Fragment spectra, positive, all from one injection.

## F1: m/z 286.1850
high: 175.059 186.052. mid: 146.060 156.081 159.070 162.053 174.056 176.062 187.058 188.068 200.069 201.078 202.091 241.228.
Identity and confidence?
Reads as calcium adduct ion (CaC15H29NNa+). RT 7.3 min.

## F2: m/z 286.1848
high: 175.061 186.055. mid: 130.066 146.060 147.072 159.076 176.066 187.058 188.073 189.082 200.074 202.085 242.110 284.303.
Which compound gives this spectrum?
Reads as calcium adduct ion (CaC15H29NNa+). RT 6.8 min.

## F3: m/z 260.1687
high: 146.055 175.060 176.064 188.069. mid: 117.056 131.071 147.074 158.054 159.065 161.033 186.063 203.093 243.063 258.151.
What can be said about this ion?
Reads as calcium adduct ion (CaC15H26N+). A better scan would help confirm this. RT 7.0 min.

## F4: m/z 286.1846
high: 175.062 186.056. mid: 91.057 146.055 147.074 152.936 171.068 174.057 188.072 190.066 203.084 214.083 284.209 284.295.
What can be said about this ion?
Reads as calcium adduct ion (CaC15H29NNa+). A better scan would help confirm this. RT 6.6 min.

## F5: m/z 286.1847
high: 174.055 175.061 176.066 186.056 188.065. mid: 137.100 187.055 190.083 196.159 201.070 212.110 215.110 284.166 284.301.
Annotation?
Likely formula C18H23NO2 ([M+H]+, ion C18H24NO2+). RT 6.6 min.

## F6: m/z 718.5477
high: 577.515 [C37H69O4+] 578.526 [C33H73NO4P+]. mid: 69.068 [C5H9+] 123.112 191.174 239.235 [C16H31O+] 265.254 [C18H33O+] 282.292 308.292 [C20H38NO+] 312.292 [C19H38NO2+] 314.273 340.297 509.071 579.556.
Which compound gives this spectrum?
Tentative composition C39H77NO8P+. A better scan would help confirm this. RT 6.6 min.

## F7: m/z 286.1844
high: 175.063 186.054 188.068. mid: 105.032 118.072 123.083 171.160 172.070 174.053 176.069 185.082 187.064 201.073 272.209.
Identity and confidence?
Reads as calcium adduct ion (CaC17H28N+). RT 6.3 min.

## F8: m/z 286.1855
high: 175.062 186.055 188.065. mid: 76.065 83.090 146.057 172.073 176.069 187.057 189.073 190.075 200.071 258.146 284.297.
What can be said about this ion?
Reads as calcium adduct ion (CaC17H28N+). RT 6.5 min.

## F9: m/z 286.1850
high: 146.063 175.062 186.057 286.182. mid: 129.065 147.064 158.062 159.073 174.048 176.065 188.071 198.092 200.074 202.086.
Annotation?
Reads as calcium adduct ion (CaC15H29NNa+). RT 6.8 min.

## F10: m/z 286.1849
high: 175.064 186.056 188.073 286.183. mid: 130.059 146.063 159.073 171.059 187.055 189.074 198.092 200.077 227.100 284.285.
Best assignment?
Reads as calcium adduct ion (CaC15H29NNa+). A better scan would help confirm this. RT 6.7 min.

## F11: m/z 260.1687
high: 175.062 260.165 [precursor]. mid: 126.128 [C8H16N+] 130.059 146.059 [C9H8NO+] 147.070 159.057 176.067 186.057 188.069 [C11H10NO2+ (C5H12 lost)] 258.154. low: 200.070 201.082 245.120.
What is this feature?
Likely formula C16H21NO2 ([M+H]+, ion C16H22NO2+). RT 7.4 min.
Candidates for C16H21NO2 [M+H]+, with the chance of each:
- 25% 2-heptyl-3-hydroxy-4(1H)-Quinolone, CCCCCCCc1nc2ccccc2c(O)c1O
- 75% not listed

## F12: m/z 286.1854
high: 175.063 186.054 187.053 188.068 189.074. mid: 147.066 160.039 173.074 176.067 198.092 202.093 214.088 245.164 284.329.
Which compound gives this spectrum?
Reads as calcium adduct ion (CaC15H29NNa+). A better scan would help confirm this. RT 7.1 min.

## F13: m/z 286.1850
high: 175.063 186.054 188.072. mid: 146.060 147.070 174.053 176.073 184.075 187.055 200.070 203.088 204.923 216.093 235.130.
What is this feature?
Reads as calcium adduct ion (CaC15H29NNa+). RT 6.9 min.

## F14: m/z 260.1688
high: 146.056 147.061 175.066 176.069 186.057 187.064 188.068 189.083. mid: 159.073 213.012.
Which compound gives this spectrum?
Reads as calcium adduct ion (CaC15H26N+). A better scan would help confirm this. RT 6.7 min.

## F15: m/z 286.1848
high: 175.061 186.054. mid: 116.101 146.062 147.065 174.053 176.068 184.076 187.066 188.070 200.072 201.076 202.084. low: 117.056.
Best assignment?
Reads as calcium adduct ion (CaC15H29NNa+). RT 7.3 min.

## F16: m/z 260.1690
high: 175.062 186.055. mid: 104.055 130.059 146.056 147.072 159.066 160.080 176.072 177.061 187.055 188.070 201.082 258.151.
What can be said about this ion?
Reads as calcium adduct ion (CaC15H26N+). A better scan would help confirm this. RT 6.9 min.

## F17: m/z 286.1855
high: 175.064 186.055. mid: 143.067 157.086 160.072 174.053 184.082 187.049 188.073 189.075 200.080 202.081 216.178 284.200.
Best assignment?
Reads as calcium adduct ion (CaC17H28N+). A better scan would help confirm this. RT 6.2 min.

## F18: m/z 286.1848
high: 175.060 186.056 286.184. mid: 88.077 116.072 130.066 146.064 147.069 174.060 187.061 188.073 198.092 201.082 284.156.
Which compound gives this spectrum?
Reads as calcium adduct ion (CaC15H29NNa+). A better scan would help confirm this. RT 6.4 min.

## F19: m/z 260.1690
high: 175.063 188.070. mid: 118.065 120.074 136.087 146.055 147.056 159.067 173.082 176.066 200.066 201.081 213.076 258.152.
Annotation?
Reads as calcium adduct ion (CaC15H26N+). A better scan would help confirm this. RT 7.0 min.

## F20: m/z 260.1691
high: 175.063. mid: 91.051 119.071 130.073 146.058 147.067 148.065 162.097 176.066 186.051 188.072 [C11H10NO2+ (C5H12 lost)] 189.074 215.091 258.151.
Which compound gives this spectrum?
Likely formula C16H21NO2 ([M+H]+, ion C16H22NO2+). RT 7.1 min.
Candidates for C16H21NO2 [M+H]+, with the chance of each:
- 24% 2-heptyl-3-hydroxy-4(1H)-Quinolone, CCCCCCCc1nc2ccccc2c(O)c1O
- 76% not listed

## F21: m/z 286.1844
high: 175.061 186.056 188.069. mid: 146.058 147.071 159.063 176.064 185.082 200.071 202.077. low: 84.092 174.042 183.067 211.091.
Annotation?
Reads as calcium adduct ion (CaC15H29NNa+). RT 6.9 min.

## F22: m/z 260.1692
high: 175.063 260.165 [precursor]. mid: 146.063 147.070 162.053 [C9H8NO2+ (C7H14 lost)] 176.069 186.054 187.063 188.073 201.090 [C13H13O2+ (C3H9N lost)] 202.086 [C12H12NO2+ (C4H10 lost)] 257.286.
What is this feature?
Likely formula C16H21NO2 ([M+H]+, ion C16H22NO2+). RT 6.6 min.
Candidates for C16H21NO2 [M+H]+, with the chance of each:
- 24% 2-heptyl-3-hydroxy-4(1H)-Quinolone, CCCCCCCc1nc2ccccc2c(O)c1O
- 76% not listed

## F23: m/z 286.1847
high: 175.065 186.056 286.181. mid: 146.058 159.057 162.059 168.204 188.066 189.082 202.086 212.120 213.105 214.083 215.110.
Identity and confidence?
Reads as calcium adduct ion (CaC17H28N+). A better scan would help confirm this. RT 6.3 min.

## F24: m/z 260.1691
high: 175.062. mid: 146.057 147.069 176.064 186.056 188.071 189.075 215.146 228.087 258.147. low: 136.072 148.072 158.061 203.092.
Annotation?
Reads as calcium adduct ion (CaC15H26N+). A better scan would help confirm this. RT 7.3 min.

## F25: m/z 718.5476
high: 577.515 578.518. mid: 95.090 109.105 111.119 112.083 155.008 239.238 [C16H31O+] 265.252 [C18H33O+] 280.258 282.277 [C18H36NO+] 308.295 [C20H38NO+] 313.262 579.523.
Annotation?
Likely formula C39H76NO8P ([M+H]+, ion C39H77NO8P+). A better scan would help confirm this. RT 6.6 min.

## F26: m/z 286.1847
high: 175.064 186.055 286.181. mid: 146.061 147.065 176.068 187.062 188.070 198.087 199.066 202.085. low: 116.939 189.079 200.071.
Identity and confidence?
Reads as calcium adduct ion (CaC15H29NNa+). RT 7.1 min.

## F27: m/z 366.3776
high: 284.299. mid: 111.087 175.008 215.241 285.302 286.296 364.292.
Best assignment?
The ion is C24H48NO+. A better scan would help confirm this. Much of the strong signal is not assigned to this ion. RT 7.4 min.

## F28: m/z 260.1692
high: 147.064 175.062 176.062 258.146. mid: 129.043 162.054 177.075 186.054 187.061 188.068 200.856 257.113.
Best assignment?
Reads as calcium adduct ion (CaC15H26N+). A better scan would help confirm this. RT 6.9 min.

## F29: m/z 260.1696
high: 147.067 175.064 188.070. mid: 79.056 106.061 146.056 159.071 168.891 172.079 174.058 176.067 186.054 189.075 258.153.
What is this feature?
Reads as calcium adduct ion (CaC15H26N+). A better scan would help confirm this. RT 6.8 min.

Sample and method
Species: Pseudomonas aeruginosa
Mass spectrometer: microTOF LC
Study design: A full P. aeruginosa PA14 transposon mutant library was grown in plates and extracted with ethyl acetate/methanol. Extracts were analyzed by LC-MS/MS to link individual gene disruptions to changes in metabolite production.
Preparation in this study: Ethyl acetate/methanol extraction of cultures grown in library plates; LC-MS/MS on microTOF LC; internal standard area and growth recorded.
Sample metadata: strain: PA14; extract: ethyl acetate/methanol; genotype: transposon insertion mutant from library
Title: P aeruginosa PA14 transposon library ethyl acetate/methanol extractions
